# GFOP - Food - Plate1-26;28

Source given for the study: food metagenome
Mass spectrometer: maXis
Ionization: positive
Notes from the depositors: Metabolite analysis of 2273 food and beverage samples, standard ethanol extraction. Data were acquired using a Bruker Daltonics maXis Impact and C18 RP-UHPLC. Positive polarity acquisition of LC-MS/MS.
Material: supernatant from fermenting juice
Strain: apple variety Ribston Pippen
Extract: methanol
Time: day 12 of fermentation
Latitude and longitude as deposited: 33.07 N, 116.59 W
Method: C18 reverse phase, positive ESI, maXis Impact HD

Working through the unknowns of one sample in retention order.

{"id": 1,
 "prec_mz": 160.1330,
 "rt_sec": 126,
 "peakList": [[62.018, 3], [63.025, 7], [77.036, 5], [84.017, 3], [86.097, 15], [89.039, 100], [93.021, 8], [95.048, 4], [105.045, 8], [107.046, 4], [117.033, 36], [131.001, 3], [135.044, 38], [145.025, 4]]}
Tentative composition C8H18NO2+. Much of the strong signal is not assigned to this ion.

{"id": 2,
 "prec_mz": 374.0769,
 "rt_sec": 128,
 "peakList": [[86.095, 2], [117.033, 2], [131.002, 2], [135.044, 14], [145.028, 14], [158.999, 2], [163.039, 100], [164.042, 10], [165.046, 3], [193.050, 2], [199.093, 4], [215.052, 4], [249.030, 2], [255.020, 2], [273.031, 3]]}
Unassigned.

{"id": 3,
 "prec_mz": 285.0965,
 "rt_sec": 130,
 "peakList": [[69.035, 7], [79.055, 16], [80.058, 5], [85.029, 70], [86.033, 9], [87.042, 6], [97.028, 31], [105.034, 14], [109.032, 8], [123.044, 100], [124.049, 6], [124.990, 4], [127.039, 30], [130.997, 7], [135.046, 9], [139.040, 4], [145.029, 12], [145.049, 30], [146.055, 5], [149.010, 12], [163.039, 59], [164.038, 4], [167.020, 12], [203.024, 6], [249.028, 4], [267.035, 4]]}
Likely Benzoyl-beta-D-glucoside, O=C(OC1OC(CO)C(O)C(O)C1O)c1ccccc1 or a close isomer (C13H16O7, [M+H]+). Likely class: Organooxygen compounds. Confidence 0.74.
Peak formulas, by exact mass: 79.055 C6H7+; 85.029 C4H5O2+; 97.028 C5H5O2+; 105.034 C7H5O+; 123.044 C7H7O2+; 127.039 C6H7O3+; 130.997 C4H3O5+; 145.049 C6H9O4+; 163.039 C9H7O3+
Candidates for C13H16O7 [M+H]+, with the chance of each: Benzoyl-beta-D-glucoside, O=C(OC1OC(CO)C(O)C(O)C1O)c1ccccc1 (0.74); not listed (0.26)

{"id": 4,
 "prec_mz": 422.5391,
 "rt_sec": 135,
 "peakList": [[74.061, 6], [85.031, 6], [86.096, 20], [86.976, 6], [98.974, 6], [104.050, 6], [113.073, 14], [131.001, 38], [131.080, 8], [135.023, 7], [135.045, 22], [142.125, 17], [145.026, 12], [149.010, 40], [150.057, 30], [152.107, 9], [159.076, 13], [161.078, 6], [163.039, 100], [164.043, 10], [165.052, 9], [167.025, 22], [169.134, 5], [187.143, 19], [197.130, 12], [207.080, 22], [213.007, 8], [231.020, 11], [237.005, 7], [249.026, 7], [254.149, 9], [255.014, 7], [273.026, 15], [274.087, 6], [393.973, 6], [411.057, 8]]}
Low-mass fragments fit 169.134 C9H17N2O+, 159.076 C6H11N2O3+, 152.107 C9H14NO+, 104.050 C7H6N+, 86.096 C5H12N+.

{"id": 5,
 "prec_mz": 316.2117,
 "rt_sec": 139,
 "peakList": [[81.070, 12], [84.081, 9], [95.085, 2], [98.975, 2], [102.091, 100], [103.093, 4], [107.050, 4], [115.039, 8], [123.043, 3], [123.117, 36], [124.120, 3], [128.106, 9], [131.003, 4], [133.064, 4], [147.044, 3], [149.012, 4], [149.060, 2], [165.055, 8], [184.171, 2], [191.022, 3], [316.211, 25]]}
Likely formula C16H29NO5 ([M+H]+, ion C16H30NO5+). Confidence 0.89.
Peak formulas, by exact mass: 81.070 C6H9+; 84.081 C5H10N+; 102.091 C5H12NO+; 107.050 C7H7O+; 115.039 C5H7O3+; 123.117 C9H15+; 316.211 C16H30NO5+ (precursor)
Candidates for C16H29NO5 [M+H]+, with the chance of each: COC(=O)CCC(=O)OCCN1C(C)(C)CC(O)CC1(C)C (0.11); CC1(C)CC(OC(=O)CCCC(=O)O)CC(C)(C)N1CCO (in silico) (0.03); COC(=O)CCC(=O)OC1CC(C)(C)N(CCO)C(C)(C)C1 (in silico) (0.03); not listed (0.83)

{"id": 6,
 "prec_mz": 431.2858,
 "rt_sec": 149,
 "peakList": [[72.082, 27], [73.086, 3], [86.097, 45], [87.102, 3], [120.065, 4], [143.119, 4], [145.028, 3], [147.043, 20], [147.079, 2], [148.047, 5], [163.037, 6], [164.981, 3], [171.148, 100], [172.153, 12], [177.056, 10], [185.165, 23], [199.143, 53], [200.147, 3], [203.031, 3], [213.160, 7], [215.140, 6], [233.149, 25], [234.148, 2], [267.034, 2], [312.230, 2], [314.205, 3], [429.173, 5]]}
Likely formula C20H38N4O6 ([M+H]+, ion C20H39N4O6+). Confidence 0.99.
Peak formulas, by exact mass: 86.097 C5H12N+; 171.148 C9H19N2O+; 177.056 C13H7N+•; 185.165 C10H21N2O+; 199.143 C10H19N2O2+; 213.160 C11H21N2O2+; 233.149 C10H21N2O4+
Candidates for C20H38N4O6 [M+H]+, with the chance of each: CC(C)CC(NC(=O)C(NC(=O)C(N)C(C)C)C(C)C)C(=O)NC(C(=O)O)C(C)O (in silico) (0.08); CCC(C)C(NC(=O)C(NC(=O)C(N)C(C)C)C(C)C)C(=O)NC(C(=O)O)C(C)O (in silico) (0.05); not listed (0.87)

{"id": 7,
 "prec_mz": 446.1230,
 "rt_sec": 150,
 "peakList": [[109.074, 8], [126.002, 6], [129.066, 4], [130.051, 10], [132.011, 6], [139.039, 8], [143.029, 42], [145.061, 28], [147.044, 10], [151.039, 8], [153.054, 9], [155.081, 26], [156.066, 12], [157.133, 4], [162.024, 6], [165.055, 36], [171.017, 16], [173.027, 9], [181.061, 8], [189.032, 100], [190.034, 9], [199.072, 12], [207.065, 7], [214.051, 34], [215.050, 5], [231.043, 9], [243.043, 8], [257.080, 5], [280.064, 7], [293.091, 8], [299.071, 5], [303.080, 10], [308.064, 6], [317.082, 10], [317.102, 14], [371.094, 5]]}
Losses from the precursor: C5H7NO3 to 317.082. Low-mass fragments fit 139.039 C7H7O3+.

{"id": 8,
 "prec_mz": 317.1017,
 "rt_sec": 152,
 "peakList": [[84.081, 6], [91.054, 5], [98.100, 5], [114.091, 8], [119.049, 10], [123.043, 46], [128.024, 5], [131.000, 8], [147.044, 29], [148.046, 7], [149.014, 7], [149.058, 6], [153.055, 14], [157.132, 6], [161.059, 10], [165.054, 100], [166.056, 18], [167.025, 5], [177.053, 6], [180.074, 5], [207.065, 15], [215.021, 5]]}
Tentative composition C17H17O6+. This spectrum alone may not be enough to confirm it. Confidence 0.74.
Peak formulas, by exact mass: 91.054 C7H7+; 119.049 C8H7O+; 123.043 C7H7O2+; 147.044 C9H7O2+; 153.055 C8H9O3+; 161.059 C10H9O2+; 165.054 C9H9O3+; 207.065 C11H11O4+

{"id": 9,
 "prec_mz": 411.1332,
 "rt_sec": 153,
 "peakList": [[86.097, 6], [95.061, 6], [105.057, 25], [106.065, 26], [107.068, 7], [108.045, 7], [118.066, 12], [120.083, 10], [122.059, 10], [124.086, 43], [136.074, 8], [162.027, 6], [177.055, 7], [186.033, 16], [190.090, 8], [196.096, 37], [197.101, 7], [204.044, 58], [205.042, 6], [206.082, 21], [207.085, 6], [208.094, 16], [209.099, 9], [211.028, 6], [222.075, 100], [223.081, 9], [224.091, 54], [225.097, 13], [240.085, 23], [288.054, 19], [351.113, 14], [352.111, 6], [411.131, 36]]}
Likely formula C17H22N4O6S ([M+H]+, ion C17H23N4O6S+). Confidence 0.80.
Peak formulas, by exact mass: 105.057 C7H7N+•; 106.065 C7H8N+; 108.045 C6H6NO+; 118.066 C8H8N+; 122.059 C5H6N4+•; 124.086 C6H10N3+; 177.055 C10H9O3+; 190.090 C8H16NO2S+; 196.096 C10H14NO3+; 205.042 C10H9N2OS+; 206.082 C11H12NO3+; 209.099 C12H17OS+; 222.075 C11H12NO4+; 224.091 C11H14NO4+; 288.054 C11H14NO6S+; 411.131 C17H23N4O6S+ (precursor)
Candidates for C17H22N4O6S [M+H]+, with the chance of each: Cc1cc(C)nc(NS(=O)(=O)c2ccc(NCC(=O)C(O)C(O)CO)cc2)n1 (in silico) (0.11); not listed (0.89)

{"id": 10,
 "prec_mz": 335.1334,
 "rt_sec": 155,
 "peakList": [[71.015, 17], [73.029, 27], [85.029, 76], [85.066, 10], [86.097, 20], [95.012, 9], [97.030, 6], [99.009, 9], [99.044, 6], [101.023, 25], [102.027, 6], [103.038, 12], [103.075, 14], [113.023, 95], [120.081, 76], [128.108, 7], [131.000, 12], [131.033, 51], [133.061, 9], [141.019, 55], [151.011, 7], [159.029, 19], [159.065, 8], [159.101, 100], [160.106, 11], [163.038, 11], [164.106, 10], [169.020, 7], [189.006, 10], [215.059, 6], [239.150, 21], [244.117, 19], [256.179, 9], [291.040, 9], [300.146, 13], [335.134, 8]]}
Losses from the precursor: C6H8O6 to 159.101. Low-mass fragments fit 159.101 C8H15O3+, 141.019 C6H5O4+, 120.081 C8H10N+, 113.023 C5H5O3+, 103.075 C5H11O2+, 103.038 C4H7O3+, 101.023 C4H5O3+, 99.044 C5H7O2+, 95.012 C5H3O2+, 85.029 C4H5O2+.

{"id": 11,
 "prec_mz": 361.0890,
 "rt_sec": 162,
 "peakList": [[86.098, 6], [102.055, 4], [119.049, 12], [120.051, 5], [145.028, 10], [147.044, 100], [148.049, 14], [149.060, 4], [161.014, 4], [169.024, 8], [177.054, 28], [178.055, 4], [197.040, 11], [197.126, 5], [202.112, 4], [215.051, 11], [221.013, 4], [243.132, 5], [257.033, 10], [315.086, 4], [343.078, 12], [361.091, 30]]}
Likely O=C(C=Cc1ccc(O)cc1)OC1CC(O)(C(=O)O)CC(O)C1O (C16H18O8, [M+Na]+). Confidence 0.71.
Peak formulas, by exact mass: 119.049 C8H7O+ from *C=Cc1ccc(O)cc1; 145.028 C9H5O2+; 147.044 C9H7O2+ coumaroyl acylium; 177.054 C10H9O3+; 215.051 C7H12NaO6+; 343.078 C16H16NaO7+ (loss of H2O); 361.091 C16H18NaO8+ (precursor)
Candidates for C16H18O8 [M+Na]+, with the chance of each: O=C(C=Cc1ccc(O)cc1)OC1CC(O)(C(=O)O)CC(O)C1O (0.71); 4-P-Coumaroylquinic acid, O=C(C=Cc1ccc(O)cc1)OC1C(O)CC(O)(C(=O)O)CC1O (0.04); not listed (0.25)

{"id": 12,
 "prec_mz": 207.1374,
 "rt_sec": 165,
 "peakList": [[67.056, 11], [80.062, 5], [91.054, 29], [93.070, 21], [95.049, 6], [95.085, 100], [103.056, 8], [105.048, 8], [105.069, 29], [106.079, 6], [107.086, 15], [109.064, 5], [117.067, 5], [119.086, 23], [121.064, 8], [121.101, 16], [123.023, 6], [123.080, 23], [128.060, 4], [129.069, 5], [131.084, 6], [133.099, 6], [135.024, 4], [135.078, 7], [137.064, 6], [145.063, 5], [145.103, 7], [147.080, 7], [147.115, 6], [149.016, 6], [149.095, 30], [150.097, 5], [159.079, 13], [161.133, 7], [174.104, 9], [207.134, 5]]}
Likely formula C13H18O2 ([M+H]+, ion C13H19O2+). Confidence 0.80.
Peak formulas, by exact mass: 91.054 C7H7+; 93.070 C7H9+; 95.049 C6H7O+; 95.085 C7H11+; 105.069 C8H9+; 107.086 C8H11+; 109.064 C7H9O+ (loss of C6H10O); 119.086 C9H11+ (loss of C4H8O2); 121.064 C8H9O+ (loss of C5H10O); 121.101 C9H13+ (loss of C4H6O2); 123.080 C8H11O+ (loss of C5H8O); 129.069 C10H9+ (loss of C3H10O2); 147.080 C10H11O+ (loss of C3H8O); 149.095 C10H13O+ (loss of C3H6O); 161.133 C12H17+ (loss of CH2O2)
Candidates for C13H18O2 [M+H]+, with the chance of each: 4-Oxo-b-ionone, CC(=O)C=CC1=C(C)C(=O)CCC1(C)C (0.06); 3,5,5-trimethyl-4-[(E)-3-oxobut-1-enyl]cyclohex-3-en-1-one, CC(=O)C=CC1=C(C)CC(=O)CC1(C)C (0.04); not listed (0.90)

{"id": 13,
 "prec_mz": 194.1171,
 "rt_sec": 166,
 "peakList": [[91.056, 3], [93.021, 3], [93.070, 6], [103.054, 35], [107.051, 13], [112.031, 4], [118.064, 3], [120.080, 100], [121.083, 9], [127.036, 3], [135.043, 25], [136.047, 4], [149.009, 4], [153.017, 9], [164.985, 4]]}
Tentatively Ethyl L-phenylalanate, CCOC(=O)C(N)Cc1ccccc1 (C11H15NO2, [M+H]+). Confidence 0.63.
Peak formulas, by exact mass: 93.070 C7H9+; 103.054 C8H7+ (loss of C3H9NO2); 120.080 C8H10N+ (loss of C3H6O2); 135.043 C8H7O2+ (loss of C3H9N)
Candidates for C11H15NO2 [M+H]+, with the chance of each: Ethyl L-phenylalanate, CCOC(=O)C(N)Cc1ccccc1 (0.63); not listed (0.37)

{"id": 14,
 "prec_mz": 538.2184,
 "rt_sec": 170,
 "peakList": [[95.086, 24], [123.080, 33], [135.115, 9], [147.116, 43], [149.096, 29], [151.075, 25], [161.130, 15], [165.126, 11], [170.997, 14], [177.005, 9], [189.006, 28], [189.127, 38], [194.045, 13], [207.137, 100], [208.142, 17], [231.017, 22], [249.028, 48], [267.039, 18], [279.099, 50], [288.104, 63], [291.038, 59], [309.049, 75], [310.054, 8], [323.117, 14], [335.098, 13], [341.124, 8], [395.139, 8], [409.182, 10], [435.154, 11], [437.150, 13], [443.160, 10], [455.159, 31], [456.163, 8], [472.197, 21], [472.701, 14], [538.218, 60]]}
Low-mass fragments fit 147.116 C11H15+, 123.080 C8H11O+, 95.086 C7H11+.

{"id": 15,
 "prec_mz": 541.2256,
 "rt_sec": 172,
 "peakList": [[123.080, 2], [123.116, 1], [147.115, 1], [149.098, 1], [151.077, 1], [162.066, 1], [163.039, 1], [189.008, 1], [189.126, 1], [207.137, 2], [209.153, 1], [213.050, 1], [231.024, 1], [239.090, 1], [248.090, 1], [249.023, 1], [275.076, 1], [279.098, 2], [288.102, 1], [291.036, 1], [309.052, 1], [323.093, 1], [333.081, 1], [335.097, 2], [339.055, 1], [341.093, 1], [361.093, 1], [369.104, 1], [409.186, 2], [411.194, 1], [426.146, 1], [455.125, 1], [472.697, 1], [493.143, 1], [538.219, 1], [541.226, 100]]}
Likely formula C24H38O12 ([M+Na]+, ion C24H38NaO12+). This scan alone may not settle the call. Confidence 0.72.
Peak formulas, by exact mass: 123.080 C8H11O+; 123.116 C9H15+; 147.115 C11H15+; 162.066 C10H10O2+•; 163.039 C9H7O3+; 189.126 C13H17O+; 207.137 C13H19O2+; 209.153 C13H21O2+; 249.023 C8H9O9+; 275.076 C11H15O8+; 323.093 C10H20NaO10+; 333.081 C13H17O10+; 335.097 C13H19O10+; 339.055 C11H15O12+; 409.186 C21H29O8+; 541.226 C24H38NaO12+ (precursor)
Candidates for C24H38O12 [M+Na]+, with the chance of each: CC(=O)C=CC12OC1(C)CC(OC1OC(COC3OCC(O)(CO)C3O)C(O)C(O)C1O)CC2(C)C (0.15); not listed (0.85)

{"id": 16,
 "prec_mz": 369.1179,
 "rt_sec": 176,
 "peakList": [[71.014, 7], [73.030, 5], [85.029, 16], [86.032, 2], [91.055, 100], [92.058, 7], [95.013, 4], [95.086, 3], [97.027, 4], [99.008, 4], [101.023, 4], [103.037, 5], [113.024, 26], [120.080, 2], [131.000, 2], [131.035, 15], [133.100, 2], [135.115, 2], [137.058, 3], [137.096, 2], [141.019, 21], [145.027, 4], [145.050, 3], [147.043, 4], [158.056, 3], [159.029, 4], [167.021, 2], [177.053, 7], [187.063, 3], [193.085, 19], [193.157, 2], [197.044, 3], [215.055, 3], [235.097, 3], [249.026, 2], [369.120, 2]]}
Composition C17H21O9+; not identified further. This scan alone may not settle the call. Confidence 0.94.
Peak formulas, by exact mass: 85.029 C4H5O2+; 91.055 C7H7+; 95.013 C5H3O2+; 101.023 C4H5O3+; 159.029 C6H7O5+; 193.085 C11H13O3+; 369.120 C17H21O9+ (precursor)
